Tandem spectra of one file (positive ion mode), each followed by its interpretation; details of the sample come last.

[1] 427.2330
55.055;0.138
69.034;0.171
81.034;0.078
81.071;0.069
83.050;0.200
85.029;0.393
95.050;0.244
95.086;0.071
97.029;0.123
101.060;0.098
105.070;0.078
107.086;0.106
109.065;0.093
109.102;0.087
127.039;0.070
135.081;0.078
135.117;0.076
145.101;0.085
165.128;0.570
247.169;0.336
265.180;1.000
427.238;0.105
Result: C22H35O8+; most likely C22H34O8 as [M+H]+. No structure assigned. Energy setting: 27.5.

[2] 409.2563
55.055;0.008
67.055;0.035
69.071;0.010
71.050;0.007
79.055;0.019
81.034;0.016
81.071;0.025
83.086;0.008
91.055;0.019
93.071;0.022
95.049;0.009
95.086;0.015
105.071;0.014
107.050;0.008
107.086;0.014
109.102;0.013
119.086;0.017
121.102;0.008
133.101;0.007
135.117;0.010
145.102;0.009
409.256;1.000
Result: Peaks explained: 93.071 C7H9+, 81.071 C6H9+, 67.055 C5H7+. C21H38NaO6+; most likely C21H38O6 as [M+Na]+. No structure assigned. Energy setting: 27.5.

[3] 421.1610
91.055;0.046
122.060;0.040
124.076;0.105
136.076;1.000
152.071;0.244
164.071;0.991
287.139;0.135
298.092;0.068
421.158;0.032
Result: Candidate ion formulas, none certain: C20H25N2O8+, score 0.86. Top candidate: [M+H]+ of C20H24N2O8. Low-mass fragments fit 152.071 C8H10NO2+, 136.076 C8H10NO+, 124.076 C7H10NO+. Possible markers: 136.076 (tyrosine immonium). Energy setting: 27.5.

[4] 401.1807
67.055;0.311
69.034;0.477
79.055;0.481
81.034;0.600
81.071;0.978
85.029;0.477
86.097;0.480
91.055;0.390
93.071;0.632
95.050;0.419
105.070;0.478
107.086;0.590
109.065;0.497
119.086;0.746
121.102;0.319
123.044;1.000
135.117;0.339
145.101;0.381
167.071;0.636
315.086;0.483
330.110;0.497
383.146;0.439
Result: Low-mass fragments fit 123.044 C7H7O2+, 119.086 C9H11+, 109.065 C7H9O+, 107.086 C8H11+, 93.071 C7H9+. Energy setting: 27.5.

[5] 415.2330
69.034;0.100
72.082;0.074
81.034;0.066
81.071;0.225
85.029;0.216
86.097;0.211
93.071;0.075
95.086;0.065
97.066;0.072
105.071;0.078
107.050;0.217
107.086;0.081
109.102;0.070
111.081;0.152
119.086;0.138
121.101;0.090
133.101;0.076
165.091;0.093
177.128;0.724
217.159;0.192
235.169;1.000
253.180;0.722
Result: Precursor loses C6H10O5 to 253.180, C6H12O6 to 235.169. Low-mass fragments fit 111.081 C7H11O+, 107.050 C7H7O+, 86.097 C5H12N+, 85.029 C4H5O2+, 81.071 C6H9+. Possible markers: 86.097 (leucine or isoleucine immonium). Energy setting: 27.5.

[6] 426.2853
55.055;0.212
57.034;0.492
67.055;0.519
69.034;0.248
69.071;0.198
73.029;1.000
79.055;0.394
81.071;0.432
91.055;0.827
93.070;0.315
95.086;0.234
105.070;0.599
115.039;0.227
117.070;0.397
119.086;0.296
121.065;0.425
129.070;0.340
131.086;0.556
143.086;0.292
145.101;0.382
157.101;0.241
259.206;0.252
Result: C23H40NO6+; most likely C23H36O6 as [M+NH4]+. No structure assigned. Energy setting: 27.5.

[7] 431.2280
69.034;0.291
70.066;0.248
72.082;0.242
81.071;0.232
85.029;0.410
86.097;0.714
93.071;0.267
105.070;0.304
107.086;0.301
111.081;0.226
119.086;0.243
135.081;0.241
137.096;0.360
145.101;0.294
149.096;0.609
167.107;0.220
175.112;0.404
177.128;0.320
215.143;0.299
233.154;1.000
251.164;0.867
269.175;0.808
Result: Precursor loses C6H10O5 to 269.175, C6H12O6 to 251.164. Low-mass fragments fit 149.096 C10H13O+, 137.096 C9H13O+, 105.070 C8H9+, 86.097 C5H12N+, 85.029 C4H5O2+. Possible markers: 86.097 (leucine or isoleucine immonium). Energy setting: 27.5.

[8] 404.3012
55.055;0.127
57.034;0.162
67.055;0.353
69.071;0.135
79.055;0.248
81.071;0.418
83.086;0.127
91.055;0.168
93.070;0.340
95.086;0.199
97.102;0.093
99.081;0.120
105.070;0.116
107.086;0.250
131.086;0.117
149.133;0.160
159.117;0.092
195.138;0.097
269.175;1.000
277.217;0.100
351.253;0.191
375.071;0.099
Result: C21H42NO6+; most likely C21H38O6 as [M+NH4]+. No structure assigned. Energy setting: 27.5.

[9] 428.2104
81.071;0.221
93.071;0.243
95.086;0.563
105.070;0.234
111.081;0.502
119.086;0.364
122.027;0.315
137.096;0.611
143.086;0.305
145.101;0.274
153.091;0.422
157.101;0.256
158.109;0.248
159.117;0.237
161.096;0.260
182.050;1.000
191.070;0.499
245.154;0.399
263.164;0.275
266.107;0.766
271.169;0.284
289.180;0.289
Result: Low-mass fragments fit 143.086 C11H11+, 137.096 C9H13O+, 119.086 C9H11+, 111.081 C7H11O+, 95.086 C7H11+. Energy setting: 27.5.

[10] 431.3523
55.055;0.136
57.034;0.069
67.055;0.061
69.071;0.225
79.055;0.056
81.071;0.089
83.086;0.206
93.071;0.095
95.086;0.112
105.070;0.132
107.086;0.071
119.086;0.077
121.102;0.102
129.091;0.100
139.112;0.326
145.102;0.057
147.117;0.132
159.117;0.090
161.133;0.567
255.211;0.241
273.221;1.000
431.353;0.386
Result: Fragments: 273.221 C19H29O+, 255.211 C19H27+, 161.133 C12H17+, 139.112 C9H15O+. [M+H]+ of C28H46O3; a weak lead is CC1COC2(CC1C)OC1CC3C4CCC5CC(O)CCC5(C)C4CCC3(C)C1C2C or something close to it. Energy setting: 27.5.

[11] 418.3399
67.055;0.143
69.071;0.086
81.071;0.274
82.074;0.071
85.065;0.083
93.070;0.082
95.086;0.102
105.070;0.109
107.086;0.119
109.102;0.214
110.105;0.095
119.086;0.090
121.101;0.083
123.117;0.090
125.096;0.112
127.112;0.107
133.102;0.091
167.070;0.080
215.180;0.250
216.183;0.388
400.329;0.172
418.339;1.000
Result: Precursor loses H2O to 400.329. Low-mass fragments fit 125.096 C8H13O+, 109.102 C8H13+, 107.086 C8H11+, 105.070 C8H9+, 81.071 C6H9+. Energy setting: 27.5.

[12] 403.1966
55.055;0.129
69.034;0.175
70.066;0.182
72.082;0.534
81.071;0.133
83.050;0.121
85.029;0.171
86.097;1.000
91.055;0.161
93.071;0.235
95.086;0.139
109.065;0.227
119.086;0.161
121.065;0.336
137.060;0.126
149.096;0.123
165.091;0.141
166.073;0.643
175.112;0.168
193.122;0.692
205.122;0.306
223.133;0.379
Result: Precursor loses C6H12O6 to 223.133. Low-mass fragments fit 166.073 C6H8N5O+, 121.065 C8H9O+, 109.065 C7H9O+, 86.097 C5H12N+, 70.066 C4H8N+. Possible markers: 86.097 (leucine or isoleucine immonium), 70.066 (proline immonium). Energy setting: 27.5.

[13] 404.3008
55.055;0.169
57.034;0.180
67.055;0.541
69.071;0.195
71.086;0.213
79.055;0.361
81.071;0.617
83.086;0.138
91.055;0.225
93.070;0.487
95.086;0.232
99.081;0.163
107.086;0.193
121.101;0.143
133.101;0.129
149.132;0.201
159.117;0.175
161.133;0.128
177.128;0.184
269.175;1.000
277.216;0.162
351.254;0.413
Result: Main product ions: 351.254 C21H35O4+, 95.086 C7H11+, 93.070 C7H9+, 81.071 C6H9+, 79.055 C6H7+, 67.055 C5H7+. C21H42NO6+; most likely C21H38O6 as [M+NH4]+. No structure assigned. Energy setting: 27.5.

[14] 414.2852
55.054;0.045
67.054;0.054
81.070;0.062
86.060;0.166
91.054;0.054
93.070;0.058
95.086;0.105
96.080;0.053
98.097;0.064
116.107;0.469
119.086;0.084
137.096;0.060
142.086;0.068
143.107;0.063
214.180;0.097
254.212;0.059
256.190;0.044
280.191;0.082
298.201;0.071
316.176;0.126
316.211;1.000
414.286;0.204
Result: Peaks explained: 316.176 C15H26NO6+, 116.107 C6H14NO+, 86.060 C4H8NO+. Ion formula probably C22H40NO6+. Energy setting: 27.5.

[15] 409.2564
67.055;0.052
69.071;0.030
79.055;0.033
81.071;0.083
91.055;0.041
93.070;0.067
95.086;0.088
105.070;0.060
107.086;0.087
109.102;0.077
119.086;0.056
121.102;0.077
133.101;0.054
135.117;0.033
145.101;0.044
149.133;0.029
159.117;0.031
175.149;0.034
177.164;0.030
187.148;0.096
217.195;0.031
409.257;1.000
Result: Candidate ion formulas, none certain: C21H38NaO6+, score 0.09; C21H36F3O4+, score 0.09. Low-mass fragments fit 121.102 C9H13+, 109.102 C8H13+, 107.086 C8H11+, 95.086 C7H11+, 93.070 C7H9+. Energy setting: 27.5.

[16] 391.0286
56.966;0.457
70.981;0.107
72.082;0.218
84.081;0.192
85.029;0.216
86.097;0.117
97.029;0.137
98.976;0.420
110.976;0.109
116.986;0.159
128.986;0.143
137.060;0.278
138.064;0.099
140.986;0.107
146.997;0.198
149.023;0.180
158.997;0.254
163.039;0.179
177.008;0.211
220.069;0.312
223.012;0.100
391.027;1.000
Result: Low-mass fragments fit 97.029 C5H5O2+, 86.097 C5H12N+, 85.029 C4H5O2+, 84.081 C5H10N+. Possible markers: 86.097 (leucine or isoleucine immonium), 84.081 (lysine or pipecolate immonium). Energy setting: 27.5.

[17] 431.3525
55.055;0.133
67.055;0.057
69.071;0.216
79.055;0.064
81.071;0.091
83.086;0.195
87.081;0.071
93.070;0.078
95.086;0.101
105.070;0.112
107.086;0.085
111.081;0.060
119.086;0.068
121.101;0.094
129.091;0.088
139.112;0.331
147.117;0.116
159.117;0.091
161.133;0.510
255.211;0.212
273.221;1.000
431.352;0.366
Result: [M+H]+ of C28H46O3; a weak lead is CC1COC2(CC1C)OC1CC3C4CCC5CC(O)CCC5(C)C4CCC3(C)C1C2C or something close to it. Energy setting: 27.5.

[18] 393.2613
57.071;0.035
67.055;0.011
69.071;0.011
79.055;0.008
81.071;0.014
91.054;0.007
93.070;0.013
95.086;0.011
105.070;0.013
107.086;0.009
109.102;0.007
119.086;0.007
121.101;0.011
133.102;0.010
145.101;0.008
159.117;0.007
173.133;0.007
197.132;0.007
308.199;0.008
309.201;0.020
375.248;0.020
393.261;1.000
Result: Low-mass fragments fit 121.101 C9H13+, 105.070 C8H9+, 95.086 C7H11+, 93.070 C7H9+, 69.071 C5H9+. Energy setting: 27.5.

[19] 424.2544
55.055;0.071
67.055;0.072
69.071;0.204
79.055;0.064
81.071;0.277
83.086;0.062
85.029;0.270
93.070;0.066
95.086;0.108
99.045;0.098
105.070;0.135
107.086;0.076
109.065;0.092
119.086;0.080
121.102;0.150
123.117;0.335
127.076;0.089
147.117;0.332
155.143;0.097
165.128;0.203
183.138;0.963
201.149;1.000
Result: C19H38NO9+; most likely C19H34O9 as [M+NH4]+. No structure assigned. Energy setting: 27.5.

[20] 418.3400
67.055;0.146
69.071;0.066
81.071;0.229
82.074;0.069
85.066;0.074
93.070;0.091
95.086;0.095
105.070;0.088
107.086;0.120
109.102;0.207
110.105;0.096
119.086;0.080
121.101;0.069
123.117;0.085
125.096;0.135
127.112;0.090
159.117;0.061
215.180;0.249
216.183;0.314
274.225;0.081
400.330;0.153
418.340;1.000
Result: Precursor loses H2O to 400.330. Low-mass fragments fit 125.096 C8H13O+, 109.102 C8H13+, 107.086 C8H11+, 95.086 C7H11+, 81.071 C6H9+. Energy setting: 27.5.

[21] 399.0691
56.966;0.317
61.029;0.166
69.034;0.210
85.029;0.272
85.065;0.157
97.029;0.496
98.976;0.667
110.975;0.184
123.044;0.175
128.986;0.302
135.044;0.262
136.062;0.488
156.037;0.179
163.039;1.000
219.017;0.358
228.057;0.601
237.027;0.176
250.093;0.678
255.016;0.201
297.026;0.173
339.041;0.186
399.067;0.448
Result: Low-mass fragments fit 136.062 C5H6N5+, 123.044 C7H7O2+, 97.029 C5H5O2+, 85.029 C4H5O2+, 69.034 C4H5O+. Possible markers: 136.062 (protonated adenine). Energy setting: 27.5.

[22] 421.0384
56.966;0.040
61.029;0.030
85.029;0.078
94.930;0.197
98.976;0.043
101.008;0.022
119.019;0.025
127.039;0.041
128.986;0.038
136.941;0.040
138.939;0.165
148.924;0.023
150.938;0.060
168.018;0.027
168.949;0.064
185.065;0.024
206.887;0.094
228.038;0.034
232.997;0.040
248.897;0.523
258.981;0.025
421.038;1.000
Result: Likely inorganic or metal-containing ion. Energy setting: 27.5.

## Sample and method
Species named by the depositors: Solanum nigrum
Instrument: Q Exactive
Dataset: Reference metabolome of Solanum nigrum, several tissues, redundant spectra removed
